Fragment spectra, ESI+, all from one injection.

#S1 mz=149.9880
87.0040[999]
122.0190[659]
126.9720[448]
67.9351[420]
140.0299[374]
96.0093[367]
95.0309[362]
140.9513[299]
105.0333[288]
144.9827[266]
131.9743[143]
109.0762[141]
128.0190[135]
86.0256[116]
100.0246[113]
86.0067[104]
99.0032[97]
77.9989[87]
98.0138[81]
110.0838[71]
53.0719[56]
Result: Reads as inorganic or metal-containing ion. A better scan would help confirm this. RT = 359 s

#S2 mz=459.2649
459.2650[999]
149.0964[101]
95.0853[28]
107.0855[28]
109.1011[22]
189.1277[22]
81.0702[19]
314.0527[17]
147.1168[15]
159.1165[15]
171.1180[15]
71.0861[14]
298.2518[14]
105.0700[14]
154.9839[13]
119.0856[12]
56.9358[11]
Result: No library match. Candidate ion formulas, none certain: C29H35N2O3+ (79% of fragment height). By mass alone: 159.1165 C12H15+, 149.0964 C10H13O+, 147.1168 C11H15+, 119.0856 C9H11+, 109.1011 C8H13+, 107.0855 C8H11+, 105.0700 C8H9+, 95.0853 C7H11+, 81.0702 C6H9+, 71.0861 C5H11+. RT = 367 s

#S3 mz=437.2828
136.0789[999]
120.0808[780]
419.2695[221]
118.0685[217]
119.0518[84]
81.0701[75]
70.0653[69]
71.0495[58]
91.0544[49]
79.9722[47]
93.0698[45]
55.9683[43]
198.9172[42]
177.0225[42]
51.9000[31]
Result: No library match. Candidate ion formulas, none certain: C24H41N2O3S+ (76% of fragment height). If right, neutral C24H40N2O3S, [M+H]+. Assuming C24H41N2O3S+: assigned ions: 136.0789 C5H14NOS+, 120.0808 C8H10N+, 119.0518 C5H11OS+, 118.0685 C5H12NS+, 93.0698 C7H9+, 91.0544 C7H7+, 81.0701 C6H9+, 71.0495 C4H7O+, 70.0653 C4H8N+. RT = 368 s

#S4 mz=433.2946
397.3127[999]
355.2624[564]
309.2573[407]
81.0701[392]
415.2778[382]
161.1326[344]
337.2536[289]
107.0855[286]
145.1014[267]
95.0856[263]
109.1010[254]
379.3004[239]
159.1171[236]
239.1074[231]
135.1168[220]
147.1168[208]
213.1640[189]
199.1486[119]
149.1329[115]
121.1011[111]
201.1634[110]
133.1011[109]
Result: Composition C26H41O5+; not identified further. Class: Steroids and steroid derivatives. RT = 377 s.
Possible structures for C26H40O5 [M+H]+ (probability): CC(=O)OC1CCC2(C)C(CCC3C2CC(=O)C2(C)C(C(C)CCC(=O)O)CCC32)C1 0.24; not listed 0.76
Peak formulas, by exact mass: 81.0701 C6H9+; 95.0856 C7H11+; 107.0855 C8H11+; 109.1010 C8H13+; 121.1011 C9H13+; 133.1011 C10H13+; 135.1168 C10H15+; 145.1014 C11H13+; 147.1168 C11H15+; 149.1329 C11H17+; 159.1171 C12H15+; 161.1326 C12H17+; 199.1486 C15H19+; 201.1634 C15H21+; 213.1640 C16H21+; 309.2573 C23H33+; 337.2536 C24H33O+ (C2H8O4 lost); 355.2624 C24H35O2+ (C2H6O3 lost)

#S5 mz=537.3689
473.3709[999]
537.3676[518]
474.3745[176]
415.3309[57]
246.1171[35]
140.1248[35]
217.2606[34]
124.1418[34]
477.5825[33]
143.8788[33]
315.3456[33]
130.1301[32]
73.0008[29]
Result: Best ion formula, uncertain: C28H54N2NaO4S+. Another ion of the same compound would help confirm this. RT = 429 s.
Peak formulas, by exact mass: 473.3709 C27H50N2NaO3+ (CH4OS lost); 537.3676 precursor

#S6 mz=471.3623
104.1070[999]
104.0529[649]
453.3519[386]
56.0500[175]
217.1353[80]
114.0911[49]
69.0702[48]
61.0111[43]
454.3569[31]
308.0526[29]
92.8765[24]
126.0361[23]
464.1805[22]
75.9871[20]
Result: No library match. Candidate ion formulas, none certain: C26H51N2O3S+ (76% of fragment height). Mass differences fit H2O to 453.3519. By mass alone: 104.1070 C5H14NO+, 56.0500 C3H6N+. Possible markers: 104.1070 (choline). RT = 441 s

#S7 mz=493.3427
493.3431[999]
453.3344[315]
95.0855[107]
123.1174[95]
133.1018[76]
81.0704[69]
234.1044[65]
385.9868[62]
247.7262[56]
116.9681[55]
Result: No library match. Candidate ion formulas, none certain: C31H45N2O3+ (73% of fragment height). By mass alone: 133.1018 C10H13+, 123.1174 C9H15+, 95.0855 C7H11+, 81.0704 C6H9+. RT = 442 s

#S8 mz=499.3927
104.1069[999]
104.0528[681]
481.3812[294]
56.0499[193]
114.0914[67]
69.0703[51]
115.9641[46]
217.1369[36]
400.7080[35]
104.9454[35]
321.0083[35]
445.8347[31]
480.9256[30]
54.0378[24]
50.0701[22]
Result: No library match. Candidate ion formulas, none certain: C28H55N2O3S+ (71% of fragment height). If right, neutral C28H54N2O3S, [M+H]+. Assuming C28H55N2O3S+: fragment formulas: 481.3812 C28H53N2O2S+, 114.0914 C6H12NO+, 104.1069 C5H14NO+, 104.0528 C4H10NS+, 69.0703 C5H9+, 56.0499 C3H6N+. Mass differences fit H2O to 481.3812. RT = 478 s

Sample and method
Source: Rattus norvegicus
Acquired on: maXis
Preparation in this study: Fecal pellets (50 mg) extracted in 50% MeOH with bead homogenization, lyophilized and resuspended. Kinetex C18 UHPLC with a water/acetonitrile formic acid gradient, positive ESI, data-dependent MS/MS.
Material: feces
Method: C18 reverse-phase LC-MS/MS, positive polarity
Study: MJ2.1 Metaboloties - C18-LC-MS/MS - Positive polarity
